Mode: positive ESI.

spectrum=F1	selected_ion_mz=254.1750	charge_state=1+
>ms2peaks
140.081 / 2.44
151.096 / 6.23
180.138 / 7.65 <C11H18NO+ (loss of C3H6O2)>
195.113 / 2.91
195.162 / 9.74
209.129 / 4.86
236.126 / 4.83
236.165 / 4.59 <C14H22NO2+ (loss of H2O)>
237.123 / 10.72
254.175 / 100.00 <C14H24NO3+ (precursor)>
Ion C14H24NO3+, likely [M+H]+ of C14H23NO3; structure open. Observed at 2.9 min.

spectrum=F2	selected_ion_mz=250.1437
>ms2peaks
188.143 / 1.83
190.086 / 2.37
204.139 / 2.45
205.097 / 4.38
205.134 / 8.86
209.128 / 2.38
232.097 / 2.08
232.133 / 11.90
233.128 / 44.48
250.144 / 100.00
Ion formula C14H20NO3+; adduct and structure open. Observed at 2.9 min.

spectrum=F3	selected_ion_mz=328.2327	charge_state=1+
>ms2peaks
89.060 / 74.71 <C4H9O2+>
133.086 / 63.92 <C6H13O3+ (loss of C8H21NO4)>
177.112 / 23.22 <C8H17O4+ (loss of C6H17NO3)>
195.123 / 5.58 <C8H19O5+ (loss of C6H15NO2)>
239.148 / 4.47 <C10H23O6+ (loss of C4H11NO)>
275.128 / 3.15
283.175 / 100.00 <C12H27O7+ (loss of C2H7N)>
293.139 / 5.35
311.156 / 4.00
328.233 / 3.48 <C14H34NO7+ (precursor)>
Tentatively CCOCCOCCOCCOCCOCCOCCO (C14H30O7, [M+NH4]+). Class: Organooxygen compounds. Observed at 3.0 min.
Ranked candidates for C14H30O7 [M+NH4]+: CCOCCOCCOCCOCCOCCOCCO (63%); other (37%)

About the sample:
Source given for the study: environmental samples
Mass spectrometer: Q Exactive
Preparation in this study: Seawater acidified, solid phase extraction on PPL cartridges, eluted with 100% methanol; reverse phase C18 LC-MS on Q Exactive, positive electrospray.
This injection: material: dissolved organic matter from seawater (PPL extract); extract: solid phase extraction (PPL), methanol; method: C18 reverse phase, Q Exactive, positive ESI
Title: Lab ETNP 2017 and 2018
